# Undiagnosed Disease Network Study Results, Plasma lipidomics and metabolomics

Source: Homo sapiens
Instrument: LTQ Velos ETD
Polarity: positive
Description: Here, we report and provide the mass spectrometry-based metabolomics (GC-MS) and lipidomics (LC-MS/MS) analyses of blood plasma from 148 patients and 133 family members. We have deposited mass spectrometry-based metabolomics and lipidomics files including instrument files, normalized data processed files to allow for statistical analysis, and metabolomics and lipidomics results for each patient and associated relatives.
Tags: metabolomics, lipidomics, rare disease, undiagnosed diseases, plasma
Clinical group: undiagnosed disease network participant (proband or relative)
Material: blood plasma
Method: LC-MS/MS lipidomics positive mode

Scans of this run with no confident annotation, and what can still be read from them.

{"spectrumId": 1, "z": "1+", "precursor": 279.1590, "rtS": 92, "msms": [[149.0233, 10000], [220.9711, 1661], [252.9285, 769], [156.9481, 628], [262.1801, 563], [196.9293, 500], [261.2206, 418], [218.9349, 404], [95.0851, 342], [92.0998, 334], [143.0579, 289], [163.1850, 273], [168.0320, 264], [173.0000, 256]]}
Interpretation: Ion C16H23O4+, likely [M+H]+ of C16H22O4; structure open. Class: Benzene and substituted derivatives. Confidence 0.95.
Assigned peaks: 149.0233 C8H5O3+
Chance of each structure for C16H22O4 [M+H]+: Dibutyl phthalate, CCCCOC(=O)c1ccccc1C(=O)OCCCC: 0.30; Diisobutyl phthalate, CC(C)COC(=O)c1ccccc1C(=O)OCC(C)C: 0.11; MEHP, CCCCC(CC)COC(=O)c1ccccc1C(=O)O: 0.08; Octyl hydrogen phthalate, CCCCCCCCOC(=O)c1ccccc1C(=O)O: 0.05; something else: 0.46

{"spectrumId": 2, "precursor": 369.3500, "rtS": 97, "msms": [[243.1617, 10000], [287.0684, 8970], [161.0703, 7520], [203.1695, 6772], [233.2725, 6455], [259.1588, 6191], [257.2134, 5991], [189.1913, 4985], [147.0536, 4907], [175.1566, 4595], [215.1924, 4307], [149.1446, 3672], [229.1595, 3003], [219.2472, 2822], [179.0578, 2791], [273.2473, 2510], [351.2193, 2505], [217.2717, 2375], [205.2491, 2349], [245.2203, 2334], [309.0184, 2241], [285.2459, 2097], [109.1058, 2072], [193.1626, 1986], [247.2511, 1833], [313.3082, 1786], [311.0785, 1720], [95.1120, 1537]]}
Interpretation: Ion formula probably C27H45+. A better scan would help confirm this. Some main peaks are unassigned, so the spectrum may be mixed.

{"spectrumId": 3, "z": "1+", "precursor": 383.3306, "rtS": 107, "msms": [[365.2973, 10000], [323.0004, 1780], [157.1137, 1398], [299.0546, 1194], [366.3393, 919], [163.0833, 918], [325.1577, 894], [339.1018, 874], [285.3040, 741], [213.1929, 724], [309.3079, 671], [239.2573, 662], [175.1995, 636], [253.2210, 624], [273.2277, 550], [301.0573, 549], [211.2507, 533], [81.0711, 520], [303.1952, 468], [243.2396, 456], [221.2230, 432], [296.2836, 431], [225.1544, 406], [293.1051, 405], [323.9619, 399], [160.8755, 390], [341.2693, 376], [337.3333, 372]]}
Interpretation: Ion formula probably C27H43O+. A better scan would help confirm this. Some main peaks are unassigned, so the spectrum may be mixed.

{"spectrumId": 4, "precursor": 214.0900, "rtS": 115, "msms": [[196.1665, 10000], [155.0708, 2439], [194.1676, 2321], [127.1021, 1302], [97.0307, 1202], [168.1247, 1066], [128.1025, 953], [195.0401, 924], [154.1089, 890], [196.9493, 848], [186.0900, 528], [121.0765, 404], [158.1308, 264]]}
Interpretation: Ion formula probably C10H16NO2S+. A better scan would help confirm this. Some main peaks are unassigned, so the spectrum may be mixed.

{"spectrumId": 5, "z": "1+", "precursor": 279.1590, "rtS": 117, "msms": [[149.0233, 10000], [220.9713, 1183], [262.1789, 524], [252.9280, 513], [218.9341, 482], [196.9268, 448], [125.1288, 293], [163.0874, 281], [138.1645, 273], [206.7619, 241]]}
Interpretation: Ion C16H23O4+, likely [M+H]+ of C16H22O4; structure open. Class: Benzene and substituted derivatives. Confidence 0.95.
Assigned peaks: 149.0233 C8H5O3+
Chance of each structure for C16H22O4 [M+H]+: Dibutyl phthalate, CCCCOC(=O)c1ccccc1C(=O)OCCCC: 0.30; Diisobutyl phthalate, CC(C)COC(=O)c1ccccc1C(=O)OCC(C)C: 0.11; MEHP, CCCCC(CC)COC(=O)c1ccccc1C(=O)O: 0.08; Octyl hydrogen phthalate, CCCCCCCCOC(=O)c1ccccc1C(=O)O: 0.05; something else: 0.46

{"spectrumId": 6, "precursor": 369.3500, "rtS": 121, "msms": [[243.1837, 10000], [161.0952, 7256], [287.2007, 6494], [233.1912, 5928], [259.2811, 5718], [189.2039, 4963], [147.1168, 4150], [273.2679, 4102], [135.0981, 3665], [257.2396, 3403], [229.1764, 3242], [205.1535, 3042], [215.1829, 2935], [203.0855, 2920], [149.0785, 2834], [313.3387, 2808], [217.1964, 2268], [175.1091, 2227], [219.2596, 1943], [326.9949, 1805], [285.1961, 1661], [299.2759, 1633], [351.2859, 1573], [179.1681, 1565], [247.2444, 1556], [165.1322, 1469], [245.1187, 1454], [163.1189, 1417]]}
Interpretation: Ion formula probably C27H45+. A better scan would help confirm this. Some main peaks are unassigned, so the spectrum may be mixed.

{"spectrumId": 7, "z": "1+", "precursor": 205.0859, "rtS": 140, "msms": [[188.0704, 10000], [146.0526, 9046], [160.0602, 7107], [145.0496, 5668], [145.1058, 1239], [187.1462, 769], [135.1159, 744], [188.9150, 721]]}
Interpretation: Ion formula C12H13O3+; adduct and structure open. A better scan would help confirm this.

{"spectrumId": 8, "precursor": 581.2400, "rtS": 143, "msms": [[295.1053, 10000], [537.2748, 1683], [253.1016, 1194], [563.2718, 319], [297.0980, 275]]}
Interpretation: Ion formula probably C33H33N4O6+. Class: Tetrapyrroles and derivatives. A better scan would help confirm this. Confidence 0.73.
Assigned peaks: 295.1053 C14H17NO6+•; 253.1016 C20H13+

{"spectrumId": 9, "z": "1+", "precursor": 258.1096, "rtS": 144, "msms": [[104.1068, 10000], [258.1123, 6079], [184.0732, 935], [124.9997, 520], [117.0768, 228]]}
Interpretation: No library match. Candidate ion formulas, none certain: C8H21NO6P+ 0.53; C10H21KNO4+ 0.35. Under C8H21NO6P+: fragment formulas: 184.0732 C5H15NO4P+, 124.9997 C2H6O4P+, 104.1068 C5H14NO+.

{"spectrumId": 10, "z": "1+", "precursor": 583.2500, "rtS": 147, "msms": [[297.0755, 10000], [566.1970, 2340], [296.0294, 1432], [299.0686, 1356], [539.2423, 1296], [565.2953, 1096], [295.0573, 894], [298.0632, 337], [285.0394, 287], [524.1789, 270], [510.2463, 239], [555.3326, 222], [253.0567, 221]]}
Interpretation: Ion formula probably C30H40NaO10+. Confidence 0.82.
Assigned peaks: 297.0755 C17H13O5+; 296.0294 C14H9NaO6+•; 295.0573 C15H12NaO5+

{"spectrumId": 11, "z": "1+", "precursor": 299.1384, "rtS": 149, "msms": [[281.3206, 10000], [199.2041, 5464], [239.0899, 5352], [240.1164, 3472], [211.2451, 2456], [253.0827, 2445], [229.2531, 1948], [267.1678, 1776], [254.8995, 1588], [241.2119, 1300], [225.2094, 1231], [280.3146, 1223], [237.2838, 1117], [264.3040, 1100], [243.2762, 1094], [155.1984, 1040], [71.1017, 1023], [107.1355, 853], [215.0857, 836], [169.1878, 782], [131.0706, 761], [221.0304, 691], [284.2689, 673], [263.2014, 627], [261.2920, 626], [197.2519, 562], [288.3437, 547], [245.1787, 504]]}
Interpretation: Ion formula probably C17H19N2O3+. A better scan would help confirm this. Some main peaks are unassigned, so the spectrum may be mixed.

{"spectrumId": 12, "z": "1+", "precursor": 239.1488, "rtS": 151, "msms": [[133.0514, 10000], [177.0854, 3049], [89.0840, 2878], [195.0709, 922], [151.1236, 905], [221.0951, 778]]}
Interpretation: Ion formula C10H23O6+; adduct and structure open. A better scan would help confirm this. Some main peaks are unassigned, so the spectrum may be mixed.

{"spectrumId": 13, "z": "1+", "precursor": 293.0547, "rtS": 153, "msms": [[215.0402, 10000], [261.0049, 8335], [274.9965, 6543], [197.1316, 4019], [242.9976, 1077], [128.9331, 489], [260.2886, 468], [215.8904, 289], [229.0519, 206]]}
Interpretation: Likely inorganic or metal-containing ion. A better scan would help confirm this. Confidence 0.78.

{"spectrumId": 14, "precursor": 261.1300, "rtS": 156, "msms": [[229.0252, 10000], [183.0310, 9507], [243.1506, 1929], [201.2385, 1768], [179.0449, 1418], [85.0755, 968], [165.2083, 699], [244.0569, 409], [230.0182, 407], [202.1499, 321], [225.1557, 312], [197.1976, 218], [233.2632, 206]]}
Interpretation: Ion formula C10H22NaO6+; adduct and structure open. This ion alone may not settle the call. Some main peaks are unassigned, so the spectrum may be mixed.

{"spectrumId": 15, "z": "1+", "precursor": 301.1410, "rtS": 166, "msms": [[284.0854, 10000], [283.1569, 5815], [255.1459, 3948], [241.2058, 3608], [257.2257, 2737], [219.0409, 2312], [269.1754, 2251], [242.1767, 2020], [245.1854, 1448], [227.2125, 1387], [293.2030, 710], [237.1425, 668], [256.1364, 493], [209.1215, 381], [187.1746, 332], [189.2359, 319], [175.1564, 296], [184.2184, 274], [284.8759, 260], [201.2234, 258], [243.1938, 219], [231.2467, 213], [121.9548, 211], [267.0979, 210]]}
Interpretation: Ion formula probably C16H22NaO4+. A better scan would help confirm this. Some main peaks are unassigned, so the spectrum may be mixed.

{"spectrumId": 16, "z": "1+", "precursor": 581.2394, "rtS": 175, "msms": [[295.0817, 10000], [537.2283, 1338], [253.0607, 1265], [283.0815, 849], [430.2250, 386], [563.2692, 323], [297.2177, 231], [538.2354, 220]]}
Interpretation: Ion formula probably C33H33N4O6+. Class: Tetrapyrroles and derivatives. A better scan would help confirm this. Confidence 0.73.
Assigned peaks: 295.0817 C15H11N4O3+; 283.0815 C14H11N4O3+; 253.0607 C14H9N2O3+

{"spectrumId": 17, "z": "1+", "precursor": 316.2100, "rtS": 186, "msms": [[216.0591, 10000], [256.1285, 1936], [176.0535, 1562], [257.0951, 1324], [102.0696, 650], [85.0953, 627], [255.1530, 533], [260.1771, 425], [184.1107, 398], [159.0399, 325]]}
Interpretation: Ion formula C16H30NO5+; adduct and structure open. A better scan would help confirm this. Some main peaks are unassigned, so the spectrum may be mixed.

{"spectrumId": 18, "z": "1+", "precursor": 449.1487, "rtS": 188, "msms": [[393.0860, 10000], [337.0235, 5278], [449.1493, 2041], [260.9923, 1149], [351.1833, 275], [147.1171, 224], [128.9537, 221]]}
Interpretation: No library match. Candidate ion formulas, none certain: C20H25N4O6S+ 0.28. Losses from the precursor: C4H8 to 393.0860.

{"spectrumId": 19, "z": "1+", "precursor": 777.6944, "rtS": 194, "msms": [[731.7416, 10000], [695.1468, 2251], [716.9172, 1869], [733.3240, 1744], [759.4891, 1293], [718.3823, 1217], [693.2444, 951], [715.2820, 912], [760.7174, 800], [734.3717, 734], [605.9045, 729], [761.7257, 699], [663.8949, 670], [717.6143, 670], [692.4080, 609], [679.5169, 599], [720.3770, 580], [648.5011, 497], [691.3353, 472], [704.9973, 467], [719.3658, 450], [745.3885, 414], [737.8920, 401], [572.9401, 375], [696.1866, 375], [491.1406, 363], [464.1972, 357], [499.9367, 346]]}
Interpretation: Ion formula C47H94NaO6+; adduct and structure open. A better scan would help confirm this. Some main peaks are unassigned, so the spectrum may be mixed.
